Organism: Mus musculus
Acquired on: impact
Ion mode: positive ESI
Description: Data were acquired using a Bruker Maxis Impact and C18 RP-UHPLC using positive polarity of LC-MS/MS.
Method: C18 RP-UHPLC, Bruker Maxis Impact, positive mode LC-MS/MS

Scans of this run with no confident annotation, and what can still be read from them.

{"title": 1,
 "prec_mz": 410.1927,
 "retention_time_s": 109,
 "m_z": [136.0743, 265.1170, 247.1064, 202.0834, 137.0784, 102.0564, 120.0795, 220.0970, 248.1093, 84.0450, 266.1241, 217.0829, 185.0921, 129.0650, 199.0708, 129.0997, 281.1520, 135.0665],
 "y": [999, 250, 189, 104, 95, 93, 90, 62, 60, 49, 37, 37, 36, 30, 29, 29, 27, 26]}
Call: [M+H]+ of C19H27N3O7; a weak lead is Tyr-Glu-Val, CC(C)C(NC(=O)C(CCC(=O)O)NC(=O)C(N)Cc1ccc(O)cc1)C(=O)O or something close to it.
Possible structures for C19H27N3O7 [M+H]+ (probability): Tyr-Glu-Val, CC(C)C(NC(=O)C(CCC(=O)O)NC(=O)C(N)Cc1ccc(O)cc1)C(=O)O, p=0.09; Glu-Tyr-Val, CC(C)C(NC(=O)C(Cc1ccc(O)cc1)NC(=O)C(N)CCC(=O)O)C(=O)O, p=0.04; not listed, p=0.87
Assigned peaks: m/z 136.0743 C8H10NO+; m/z 247.1064 C13H15N2O3+ loss of C6H13NO4; m/z 265.1170 C13H17N2O4+ loss of C6H11NO3

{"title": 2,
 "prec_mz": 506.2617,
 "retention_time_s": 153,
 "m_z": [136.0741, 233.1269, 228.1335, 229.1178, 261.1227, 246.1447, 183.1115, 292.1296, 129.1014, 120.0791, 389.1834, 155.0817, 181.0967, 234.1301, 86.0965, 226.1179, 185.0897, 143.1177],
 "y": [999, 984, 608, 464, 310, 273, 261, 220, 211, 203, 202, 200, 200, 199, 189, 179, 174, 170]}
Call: By mass alone: 143.1177 C7H15N2O+, 129.1014 C6H13N2O+, 86.0965 C5H12N+. Formula: undetermined. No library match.

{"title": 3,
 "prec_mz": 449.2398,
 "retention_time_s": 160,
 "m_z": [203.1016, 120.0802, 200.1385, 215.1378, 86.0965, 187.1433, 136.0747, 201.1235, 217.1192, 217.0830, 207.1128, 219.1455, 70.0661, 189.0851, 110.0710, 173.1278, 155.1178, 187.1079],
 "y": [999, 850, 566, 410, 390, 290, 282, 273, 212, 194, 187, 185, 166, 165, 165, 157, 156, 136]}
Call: Ion C22H33N4O6+, likely [M+H]+ of C22H32N4O6; structure open. Likely class: Polypeptides.
Possible structures for C22H32N4O6 [M+H]+ (probability): CC(C)C(N)C(=O)NC(Cc1ccccc1)C(=O)N1CCCC1C(=O)NC(CO)C(=O)O (in silico), p=0.08; CC(C)C(NC(=O)C(N)Cc1ccccc1)C(=O)N1CCCC1C(=O)NC(CO)C(=O)O (in silico), p=0.07; not listed, p=0.85
Assigned peaks: m/z 86.0965 C5H12N+; m/z 110.0710 C5H8N3+; m/z 136.0747 C8H10NO+; m/z 155.1178 C8H15N2O+; m/z 173.1278 C8H17N2O2+; m/z 187.1433 C9H19N2O2+; m/z 189.0851 C7H13N2O4+; m/z 200.1385 C9H18N3O2+; m/z 203.1016 C8H15N2O4+; m/z 215.1378 C10H19N2O3+; m/z 217.0830 C11H11N3O2+•; m/z 217.1192 C12H15N3O+•

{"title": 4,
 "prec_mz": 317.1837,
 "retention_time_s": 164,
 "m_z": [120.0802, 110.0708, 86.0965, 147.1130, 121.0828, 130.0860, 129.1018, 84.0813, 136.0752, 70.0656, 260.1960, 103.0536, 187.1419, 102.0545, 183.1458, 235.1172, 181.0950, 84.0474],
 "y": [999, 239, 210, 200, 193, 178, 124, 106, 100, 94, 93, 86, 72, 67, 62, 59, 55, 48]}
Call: By mass alone: 136.0752 C8H10NO+, 130.0860 C6H12NO2+, 129.1018 C6H13N2O+, 103.0536 C8H7+, 102.0545 C4H8NO2+, 86.0965 C5H12N+. Formula: undetermined. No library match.

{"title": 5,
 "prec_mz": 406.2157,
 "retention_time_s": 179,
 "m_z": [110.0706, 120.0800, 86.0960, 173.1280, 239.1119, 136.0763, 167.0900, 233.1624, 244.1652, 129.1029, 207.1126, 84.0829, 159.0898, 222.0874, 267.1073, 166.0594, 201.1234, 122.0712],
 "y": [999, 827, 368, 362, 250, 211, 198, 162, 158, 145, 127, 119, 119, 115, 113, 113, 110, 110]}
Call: Ion formula probably C21H32N3O3S+.
Assigned peaks: m/z 86.0960 C5H12N+; m/z 110.0706 C5H8N3+; m/z 122.0712 C6H8N3+; m/z 159.0898 C10H11N2+; m/z 166.0594 C7H8N3O2+; m/z 173.1280 C8H17N2O2+; m/z 207.1126 C11H15N2O2+ loss of C10H17NOS; m/z 233.1624 C14H21N2O+ loss of C7H11NO2S; m/z 244.1652 C11H22N3O3+ loss of C10H10S

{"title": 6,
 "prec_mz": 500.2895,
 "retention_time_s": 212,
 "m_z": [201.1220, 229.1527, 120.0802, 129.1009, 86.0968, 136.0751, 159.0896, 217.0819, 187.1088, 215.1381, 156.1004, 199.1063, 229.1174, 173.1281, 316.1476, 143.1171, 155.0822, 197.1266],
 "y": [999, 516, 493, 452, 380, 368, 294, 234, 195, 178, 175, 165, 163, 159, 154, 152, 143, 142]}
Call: By mass alone: 143.1171 C7H15N2O+, 136.0751 C8H10NO+. Formula: undetermined. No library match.

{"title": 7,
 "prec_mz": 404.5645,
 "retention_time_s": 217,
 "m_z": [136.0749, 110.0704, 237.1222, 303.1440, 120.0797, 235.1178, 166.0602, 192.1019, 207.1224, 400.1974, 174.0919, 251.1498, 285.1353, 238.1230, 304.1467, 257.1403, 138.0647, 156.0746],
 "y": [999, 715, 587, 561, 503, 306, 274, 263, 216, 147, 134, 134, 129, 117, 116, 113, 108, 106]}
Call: By mass alone: 138.0647 C6H8N3O+, 136.0749 C8H10NO+, 110.0704 C5H8N3+. Formula: undetermined. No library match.

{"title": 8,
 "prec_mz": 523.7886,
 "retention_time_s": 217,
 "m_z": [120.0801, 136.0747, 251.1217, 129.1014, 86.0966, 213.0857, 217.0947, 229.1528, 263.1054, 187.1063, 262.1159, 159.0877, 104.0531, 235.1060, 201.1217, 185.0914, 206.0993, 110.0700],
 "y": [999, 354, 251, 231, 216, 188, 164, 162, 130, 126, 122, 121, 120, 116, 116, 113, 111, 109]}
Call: By mass alone: 129.1014 C6H13N2O+, 110.0700 C5H8N3+, 86.0966 C5H12N+. Formula: undetermined. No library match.

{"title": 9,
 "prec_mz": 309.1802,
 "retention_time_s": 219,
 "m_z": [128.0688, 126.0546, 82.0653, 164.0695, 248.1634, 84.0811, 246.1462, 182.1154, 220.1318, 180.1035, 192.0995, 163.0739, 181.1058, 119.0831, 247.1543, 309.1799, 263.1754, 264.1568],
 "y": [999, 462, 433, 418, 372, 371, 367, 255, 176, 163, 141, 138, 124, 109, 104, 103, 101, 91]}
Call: By mass alone: 126.0546 C6H8NO2+, 82.0653 C5H8N+. Formula: undetermined. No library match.

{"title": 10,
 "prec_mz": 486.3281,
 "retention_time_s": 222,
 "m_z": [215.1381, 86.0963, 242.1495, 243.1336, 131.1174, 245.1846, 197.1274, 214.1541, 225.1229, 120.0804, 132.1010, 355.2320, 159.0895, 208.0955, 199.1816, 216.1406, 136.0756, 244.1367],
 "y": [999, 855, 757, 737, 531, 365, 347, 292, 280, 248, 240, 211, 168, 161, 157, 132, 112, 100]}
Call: Ion C23H44N5O6+, likely [M+H]+ of C23H43N5O6; structure open.
Assigned peaks: m/z 86.0963 C5H12N+; m/z 131.1174 C6H15N2O+; m/z 132.1010 C6H14NO2+; m/z 136.0756 C8H10NO+; m/z 197.1274 C10H17N2O2+; m/z 208.0955 C11H14NO3+; m/z 214.1541 C10H20N3O2+; m/z 215.1381 C10H19N2O3+; m/z 225.1229 C11H17N2O3+; m/z 242.1495 C11H20N3O3+; m/z 243.1336 C11H19N2O4+; m/z 245.1846 C12H25N2O3+; m/z 355.2320 C17H31N4O4+ loss of C6H13NO2

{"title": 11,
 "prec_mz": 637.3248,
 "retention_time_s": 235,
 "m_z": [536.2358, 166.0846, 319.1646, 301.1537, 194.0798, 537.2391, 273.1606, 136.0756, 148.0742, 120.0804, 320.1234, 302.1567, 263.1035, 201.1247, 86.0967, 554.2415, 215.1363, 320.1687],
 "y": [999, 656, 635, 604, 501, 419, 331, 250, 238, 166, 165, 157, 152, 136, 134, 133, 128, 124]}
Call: Possibly a dimer of the ion at 319.1646. By mass alone: 136.0756 C8H10NO+. Formula: undetermined. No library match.

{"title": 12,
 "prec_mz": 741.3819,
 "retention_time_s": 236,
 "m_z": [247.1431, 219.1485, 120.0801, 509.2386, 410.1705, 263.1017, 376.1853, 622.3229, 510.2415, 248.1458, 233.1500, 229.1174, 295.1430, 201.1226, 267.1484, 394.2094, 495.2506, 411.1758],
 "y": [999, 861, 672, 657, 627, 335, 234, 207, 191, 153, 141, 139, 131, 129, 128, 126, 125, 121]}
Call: Formula: undetermined. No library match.

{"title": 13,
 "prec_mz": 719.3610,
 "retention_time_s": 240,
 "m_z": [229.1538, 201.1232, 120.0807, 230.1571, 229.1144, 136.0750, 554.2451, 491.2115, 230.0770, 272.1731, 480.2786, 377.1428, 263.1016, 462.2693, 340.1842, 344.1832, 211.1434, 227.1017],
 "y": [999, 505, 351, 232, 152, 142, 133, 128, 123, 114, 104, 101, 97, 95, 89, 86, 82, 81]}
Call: Ion formula probably C34H51N6O11+.
Assigned peaks: m/z 136.0750 C8H10NO+; m/z 201.1232 C9H17N2O3+; m/z 211.1434 C11H19N2O2+; m/z 229.1538 C11H21N2O3+; m/z 230.0770 C10H14O6+•; m/z 340.1842 C16H26N3O5+; m/z 344.1832 C20H26NO4+; m/z 491.2115 C23H31N4O8+

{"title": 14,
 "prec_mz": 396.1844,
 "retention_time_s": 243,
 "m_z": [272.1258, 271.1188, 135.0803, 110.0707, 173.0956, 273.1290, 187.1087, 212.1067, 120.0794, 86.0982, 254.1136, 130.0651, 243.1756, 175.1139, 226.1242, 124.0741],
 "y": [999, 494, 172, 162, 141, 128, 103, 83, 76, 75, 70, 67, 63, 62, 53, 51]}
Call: By mass alone: 135.0803 C9H11O+, 130.0651 C9H8N+, 110.0707 C5H8N3+. Formula: undetermined. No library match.

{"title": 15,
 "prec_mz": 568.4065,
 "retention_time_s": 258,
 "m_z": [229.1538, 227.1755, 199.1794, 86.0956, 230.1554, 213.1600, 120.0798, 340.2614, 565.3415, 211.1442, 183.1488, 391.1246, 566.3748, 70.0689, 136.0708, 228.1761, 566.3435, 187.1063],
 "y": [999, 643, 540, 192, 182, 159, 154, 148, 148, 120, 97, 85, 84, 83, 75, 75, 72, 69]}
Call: By mass alone: 86.0956 C5H12N+. Formula: undetermined. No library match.

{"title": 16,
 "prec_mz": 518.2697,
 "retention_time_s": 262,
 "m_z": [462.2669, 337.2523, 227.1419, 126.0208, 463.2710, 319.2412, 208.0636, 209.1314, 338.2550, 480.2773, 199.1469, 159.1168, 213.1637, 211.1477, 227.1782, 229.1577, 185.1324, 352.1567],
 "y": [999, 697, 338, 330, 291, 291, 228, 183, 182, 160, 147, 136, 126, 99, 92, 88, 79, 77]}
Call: Formula: undetermined. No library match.

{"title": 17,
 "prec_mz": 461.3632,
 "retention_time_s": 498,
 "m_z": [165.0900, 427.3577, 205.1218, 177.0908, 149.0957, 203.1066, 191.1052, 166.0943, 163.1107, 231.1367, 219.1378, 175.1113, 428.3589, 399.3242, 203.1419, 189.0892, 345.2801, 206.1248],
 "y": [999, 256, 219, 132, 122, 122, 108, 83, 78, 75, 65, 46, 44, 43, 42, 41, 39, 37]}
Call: Ion C29H49O4+, likely [M+H]+ of C29H48O4; structure open. Likely class: Prenol lipids.
Possible structures for C29H48O4 [M+H]+ (probability): 13'-carboxy-alpha-tocopherol, Cc1c(C)c2c(c(C)c1O)CCC(C)(CCCC(C)CCCC(C)CCCC(C)C(=O)O)O2, p=0.26; Cc1c(C)c2c(c(C)c1O)CC1(OO1)C(C)(CCCC(C)CCCC(C)CCCC(C)C)O2, p=0.06; CCCC(Oc1c(C)c(C)c2c(c1C)CCC(C)(CCCC(C)CCCC(C)C)O2)C(=O)O, p=0.05; not listed, p=0.63
Assigned peaks: m/z 149.0957 C10H13O+; m/z 163.1107 C11H15O+; m/z 165.0900 C10H13O2+; m/z 175.1113 C12H15O+; m/z 177.0908 C11H13O2+; m/z 189.0892 C12H13O2+; m/z 191.1052 C12H15O2+; m/z 203.1419 C14H19O+; m/z 205.1218 C13H17O2+; m/z 231.1367 C15H19O2+; m/z 399.3242 C27H43O2+ loss of C2H6O2
